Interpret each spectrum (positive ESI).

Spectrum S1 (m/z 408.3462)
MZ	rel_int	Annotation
71.0855	15
107.0485	179	C7H7O+
113.1320	52	C8H17+
149.0587	342	C9H9O2+
150.0597	24
167.0695	1000	C9H11O3+
168.0726	64
185.0807	23
219.1720	12
223.1310	128	C13H19O3+
279.1924	63	C17H27O3+
335.2555	276	C21H35O3+
336.2580	43
391.3187	23
Assignment: [M+NH4]+ of C25H42O3; probably Octyl-3,5-di-tert-butyl-4-hydroxyhydrocinnamate, CCCCCCCCOC(=O)CCc1cc(C(C)(C)C)c(O)c(C(C)(C)C)c1 or a near isomer. Observed at 14.1 min.
Possible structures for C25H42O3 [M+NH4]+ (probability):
- Octyl-3,5-di-tert-butyl-4-hydroxyhydrocinnamate, CCCCCCCCOC(=O)CCc1cc(C(C)(C)C)c(O)c(C(C)(C)C)c1, p=0.41
- 2-ethylhexyl 3-(3,5-ditert-butyl-4-hydroxyphenyl)propanoate, CCCCC(CC)COC(=O)CCc1cc(C(C)(C)C)c(O)c(C(C)(C)C)c1, p=0.09
- CC(C)CCCCCOC(=O)CCc1cc(C(C)(C)C)c(O)c(C(C)(C)C)c1, p=0.03
- none of these, p=0.47

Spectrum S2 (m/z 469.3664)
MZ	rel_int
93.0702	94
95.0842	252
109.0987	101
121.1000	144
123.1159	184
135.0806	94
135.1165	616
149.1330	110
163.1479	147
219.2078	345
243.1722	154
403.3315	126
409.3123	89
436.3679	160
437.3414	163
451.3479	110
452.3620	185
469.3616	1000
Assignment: By mass alone: 135.1165 C10H15+, 123.1159 C9H15+. No confident formula. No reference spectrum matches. Observed at 14.1 min.

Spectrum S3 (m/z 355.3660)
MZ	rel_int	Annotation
83.0855	35
95.0836	38
97.1006	66	C7H13+
109.0998	29
111.1162	62	C8H15+
114.0917	40
121.0997	30
128.1082	36
135.1159	30
149.1314	32
156.1361	37
163.1492	26
170.1516	36
303.3030	97
321.3125	241
322.3159	37
338.3394	1000	C22H44NO+
339.3432	161
Assignment: Best ion formula, uncertain: C22H47N2O+. Observed at 14.2 min.

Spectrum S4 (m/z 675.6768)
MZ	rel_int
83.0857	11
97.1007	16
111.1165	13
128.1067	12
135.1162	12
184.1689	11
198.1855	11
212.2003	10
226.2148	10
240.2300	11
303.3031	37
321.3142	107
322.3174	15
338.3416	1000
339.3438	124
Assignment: Best ion formula, uncertain: C44H87N2O2+. Another ion of the same compound would help confirm this. Observed at 14.2 min.

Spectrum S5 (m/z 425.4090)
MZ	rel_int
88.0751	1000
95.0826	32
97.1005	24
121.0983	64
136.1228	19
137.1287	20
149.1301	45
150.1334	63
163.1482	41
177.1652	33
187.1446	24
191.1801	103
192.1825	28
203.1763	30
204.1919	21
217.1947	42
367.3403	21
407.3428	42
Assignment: By mass alone: 88.0751 C4H10NO+. Tentative formulas, best first: C26H53N2O2+ 0.27. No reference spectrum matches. Observed at 14.3 min.

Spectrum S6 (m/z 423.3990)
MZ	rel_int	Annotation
95.0844	78	C7H11+
109.0994	130
121.0983	70
123.1170	84	C9H15+
135.1174	84
147.1156	88	C11H15+
149.1311	233	C11H17+
163.1478	292	C12H19+
175.1472	69	C13H19+
177.1655	87
189.1617	122	C14H21+
191.1783	367	C14H23+
203.1783	214	C15H23+
217.1940	135	C16H25+
219.2094	159	C16H27+
299.2724	82	C22H35+
308.3310	111
423.3952	1000	C31H51+ (precursor)
Assignment: Best ion formula, uncertain: C31H51+. Observed at 14.3 min.

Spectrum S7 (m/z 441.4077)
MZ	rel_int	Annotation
95.0844	85	C7H11+
109.1007	109	C8H13+
121.1011	117
123.1159	136	C9H15+
149.1311	260	C11H17+
163.1478	218	C12H19+
175.1487	85
177.1607	99
191.1767	531
203.1758	126
205.1954	97
207.1767	129
217.1921	80
219.2081	228
233.2263	104
299.2726	95	C22H35+
423.3970	308	C31H51+
441.4071	1000	C31H53O+ (precursor)
Assignment: Likely formula C31H52O ([M+H]+, ion C31H53O+). Class: Prenol lipids. Observed at 14.3 min.

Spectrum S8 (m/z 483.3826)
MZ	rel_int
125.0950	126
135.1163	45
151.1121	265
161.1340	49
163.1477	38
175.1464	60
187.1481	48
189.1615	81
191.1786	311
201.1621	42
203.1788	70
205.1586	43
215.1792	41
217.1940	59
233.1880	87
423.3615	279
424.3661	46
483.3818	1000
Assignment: Likely formula C32H50O3 ([M+H]+, ion C32H51O3+). Observed at 14.3 min.

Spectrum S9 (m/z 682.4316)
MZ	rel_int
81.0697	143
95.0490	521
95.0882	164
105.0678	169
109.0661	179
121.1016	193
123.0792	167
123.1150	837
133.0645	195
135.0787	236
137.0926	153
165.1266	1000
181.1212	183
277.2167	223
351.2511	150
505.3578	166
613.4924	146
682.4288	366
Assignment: By mass alone: 165.1266 C11H17O+, 95.0490 C6H7O+, 81.0697 C6H9+. No confident formula. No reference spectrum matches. Observed at 14.4 min.

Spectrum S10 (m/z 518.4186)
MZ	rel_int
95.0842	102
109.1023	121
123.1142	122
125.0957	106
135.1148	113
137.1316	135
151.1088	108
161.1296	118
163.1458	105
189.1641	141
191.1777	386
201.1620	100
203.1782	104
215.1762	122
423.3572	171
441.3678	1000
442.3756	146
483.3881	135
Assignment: Composition C32H56NO4+; not identified further. This scan alone may not settle the call. Much of the strong signal is not assigned to this ion. Observed at 14.4 min.

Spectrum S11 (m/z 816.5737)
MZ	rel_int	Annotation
105.0708	11
123.0815	11
124.9991	13
161.1383	12
184.0725	1000	C5H15NO4P+
185.0748	50
185.1378	13
187.1443	13
228.0803	15
352.3113	11
391.3699	14
421.3467	20
455.3411	13
782.5611	23
783.5622	12
798.5689	62
799.5724	20
816.5739	253	C44H83NO10P+ (precursor)
Assignment: Best ion formula, uncertain: C44H83NO10P+. The call may need more than this one scan. Observed at 14.5 min.

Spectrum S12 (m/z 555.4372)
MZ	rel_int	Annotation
163.1115	38
181.1240	11
190.1254	39
208.1296	26
209.1162	12
211.1234	11
226.1452	10
227.1361	14
236.1261	1000	C13H18NO3+
237.1317	59
254.1376	452	C13H20NO4+
255.1462	34
366.2616	426	C21H36NO4+
367.2660	45
426.2828	14
457.4718	11
519.4964	11
538.4126	31
Assignment: Best ion formula, uncertain: C31H59N2O6+. Observed at 14.5 min.

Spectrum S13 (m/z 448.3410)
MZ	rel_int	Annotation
85.0644	135	C5H9O+
111.0805	41	C7H11O+
135.0795	125	C9H11O+
151.0758	105
153.0891	265	C9H13O2+
163.1473	51	C12H19+
181.1578	82	C12H21O+
205.1228	52
213.1277	123
231.1364	1000	C15H19O2+
232.1364	76
249.1480	95	C15H21O3+
333.2409	625	C21H33O3+
334.2462	99
413.3008	217	C27H41O3+
431.3148	370
432.3138	77
448.3391	444	C27H46NO4+ (precursor)
Assignment: Likely formula C27H42O4 ([M+NH4]+, ion C27H46NO4+). Observed at 14.5 min.

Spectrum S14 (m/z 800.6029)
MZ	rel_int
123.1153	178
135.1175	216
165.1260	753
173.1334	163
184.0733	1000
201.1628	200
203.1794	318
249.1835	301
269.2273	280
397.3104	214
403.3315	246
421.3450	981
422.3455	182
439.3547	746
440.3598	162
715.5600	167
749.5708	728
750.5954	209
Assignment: By mass alone: 123.1153 C9H15+. No confident formula. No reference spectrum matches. Observed at 14.5 min.

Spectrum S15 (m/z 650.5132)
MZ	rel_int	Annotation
107.0484	268	C7H7O+
109.0996	228	C8H13+
127.1121	125
147.1179	137
149.0944	602	C10H13O+
184.0726	135	C9H12O4+•
201.1599	121
203.1765	167
215.1749	131
229.1968	161
407.3658	297	C30H47+
424.3929	121	C30H50N+
425.3745	367	C30H49O+
467.3804	134
484.4128	165	C32H54NO2+
590.4919	329	C40H64NO2+
633.4941	169
650.5104	1000	C42H68NO4+ (precursor)
Assignment: Best ion formula, uncertain: C42H68NO4+. Observed at 14.5 min.

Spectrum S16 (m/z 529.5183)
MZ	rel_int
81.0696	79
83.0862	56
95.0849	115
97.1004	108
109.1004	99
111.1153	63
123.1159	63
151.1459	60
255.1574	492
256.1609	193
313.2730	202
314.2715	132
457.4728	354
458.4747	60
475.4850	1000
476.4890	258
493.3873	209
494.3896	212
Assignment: Precursor loses 3 H2O to 475.4850. Tentative formulas, best first: C33H69O4+ 0.81. Top candidate: [M+H]+ of C33H68O4. If C33H69O4+: fragment formulas: 475.4850 C33H63O+, 457.4728 C33H61+, 123.1159 C9H15+, 111.1153 C8H15+, 109.1004 C8H13+, 97.1004 C7H13+, 95.0849 C7H11+, 81.0696 C6H9+. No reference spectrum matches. Observed at 14.5 min.

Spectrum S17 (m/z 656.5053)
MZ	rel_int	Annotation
81.0712	93
95.0837	234
109.0991	127
121.1015	206
131.0831	90
133.0997	129	C10H13+
147.1117	114
149.0953	106	C10H13O+
239.2417	97
241.1420	757	C13H21O4+
273.1825	233	C18H25O2+
313.2724	1000	C19H37O3+
421.3443	167
441.3703	120
455.3545	334
479.3696	219	C29H51O5+
507.4084	260
603.4559	107	C37H63O6+
Assignment: Best ion formula, uncertain: C37H70NO8+. Observed at 14.5 min.

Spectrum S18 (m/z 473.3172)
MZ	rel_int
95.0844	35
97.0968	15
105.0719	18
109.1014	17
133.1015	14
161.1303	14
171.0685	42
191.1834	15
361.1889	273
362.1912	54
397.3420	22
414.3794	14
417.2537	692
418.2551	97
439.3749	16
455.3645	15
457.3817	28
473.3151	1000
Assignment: Precursor loses C4H8 to 417.2537. By mass alone: 95.0844 C7H11+. Tentative formulas, best first: C29H46O3P+ 0.14. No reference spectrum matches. Observed at 14.6 min.

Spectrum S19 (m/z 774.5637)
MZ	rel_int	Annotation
86.0957	14
124.9966	11
184.0726	1000	C5H15NO4P+
185.0777	37
756.5515	160	C42H79NO8P+
756.6388	23
757.5640	24
774.5615	242	C42H81NO9P+ (precursor)
Assignment: Likely formula C42H80NO9P ([M+H]+, ion C42H81NO9P+). Class: Glycerophospholipids. Observed at 14.6 min.

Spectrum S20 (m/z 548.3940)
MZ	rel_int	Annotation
135.0809	57
151.0741	70	C9H11O2+
153.0887	80
175.1115	146	C12H15O+
187.1071	40
191.1071	153
205.1207	60	C13H17O2+
231.1361	280	C15H19O2+
274.1523	48
313.1810	51
331.1911	48
333.2312	76
373.2715	1000	C24H37O3+
373.3271	51	C22H45O4+
374.2740	161
495.3441	70	C32H47O4+
495.3534	66
513.3662	47
Assignment: Best ion formula, uncertain: C32H54NO6+. Observed at 14.6 min.

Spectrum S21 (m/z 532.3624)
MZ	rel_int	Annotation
83.0863	213
85.1011	91	C6H13+
88.0803	96
97.1009	95	C7H13+
109.1020	99
111.1166	435	C8H15+
123.1164	136	C9H15+
125.1311	336	C9H17+
139.1543	134
159.0448	316
173.0623	159
175.0395	144
187.0386	1000	C11H7O3+
205.0486	127	C11H9O4+
229.0522	244
269.2830	100	C18H37O+
455.3239	105
532.3599	281	C31H50NO6+ (precursor)
Assignment: Best ion formula, uncertain: C31H50NO6+. Observed at 14.7 min.

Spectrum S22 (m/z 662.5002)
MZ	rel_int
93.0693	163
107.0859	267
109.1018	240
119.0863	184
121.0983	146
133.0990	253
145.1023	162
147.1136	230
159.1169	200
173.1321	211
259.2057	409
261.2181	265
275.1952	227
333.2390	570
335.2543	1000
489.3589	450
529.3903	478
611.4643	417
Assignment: By mass alone: 173.1321 C13H17+, 93.0693 C7H9+. No confident formula. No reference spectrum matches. Observed at 14.9 min.

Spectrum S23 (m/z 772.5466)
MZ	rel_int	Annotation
95.0908	25
98.9537	13
104.1059	29
106.9887	13
115.0898	12
137.0940	14
149.0945	13
179.1476	12
184.0722	1000	C5H15NO4P+
185.0702	15
203.1654	12
234.1421	16
257.1740	12
279.1882	16
333.2467	18
413.3243	12
473.3690	22
772.5446	429	C42H79NO9P+ (precursor)
Assignment: Probably PC 34:3;O, C42H78NO9P, as [M+H]+. Observed at 14.9 min.

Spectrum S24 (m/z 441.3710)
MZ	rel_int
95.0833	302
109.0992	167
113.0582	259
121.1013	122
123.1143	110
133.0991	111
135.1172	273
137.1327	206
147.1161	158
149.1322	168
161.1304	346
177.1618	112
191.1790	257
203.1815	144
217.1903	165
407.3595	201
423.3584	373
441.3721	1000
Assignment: Composition C30H49O2+; not identified further. Observed at 14.9 min.

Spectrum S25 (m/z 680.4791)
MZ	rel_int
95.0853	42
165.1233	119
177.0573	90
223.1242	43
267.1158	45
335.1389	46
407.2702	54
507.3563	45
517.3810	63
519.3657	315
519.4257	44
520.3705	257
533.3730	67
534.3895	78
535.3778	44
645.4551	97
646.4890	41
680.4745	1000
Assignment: Precursor loses H2S to 646.4890. By mass alone: 95.0853 C7H11+. No confident formula. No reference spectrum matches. Observed at 14.9 min.

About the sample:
Organism: Euphorbia acanthothamnos
Mass spectrometer: maXis
Study design: Pooled ethyl acetate extracts of 43 Euphorbia species from a botanical garden greenhouse were profiled by LC-MS/MS to compare specialized metabolite diversity across species and subgeneric clades. The design is a species survey with one pooled extract per species.
This injection: material: whole plant, pooled specimens; method: LC-MS/MS reverse phase C18, ESI positive, qTOF maXis II; extract: ethyl acetate then acetonitrile; setting: botanical garden greenhouse
Data set: Metabolomic profiles of 43 Euphorbia species
